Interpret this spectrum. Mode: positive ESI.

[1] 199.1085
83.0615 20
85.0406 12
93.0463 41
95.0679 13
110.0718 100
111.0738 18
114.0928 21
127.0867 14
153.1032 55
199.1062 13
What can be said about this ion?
Ion formula probably C9H15N2O3+. (p = 0.80). It comes off at 0.5 min.
Peak assignments: 83.0615 C4H7N2+; 85.0406 C3H5N2O+; 93.0463 C5H5N2+; 114.0928 C6H12NO+ (loss of C3H3NO2); 127.0867 C6H11N2O+ (loss of C3H4O2); 153.1032 C8H13N2O+ (loss of CH2O2); 199.1062 C9H15N2O3+ (precursor)

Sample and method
Instrument: maxis
Preparation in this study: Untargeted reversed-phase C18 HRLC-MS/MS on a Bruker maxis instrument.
Study design: Untargeted metabolomics of two growth media, cation-adjusted Mueller-Hinton broth and RPMI, each with or without Staphylococcus aureus. The design compares culture against medium-only controls in each medium.
Medium: CA-MHB
Run type: medium control
Dataset: UCSD U01 iARM Preliminary Metabolomics Untargeted RP-C18
Keywords: UCSD U01
Accession: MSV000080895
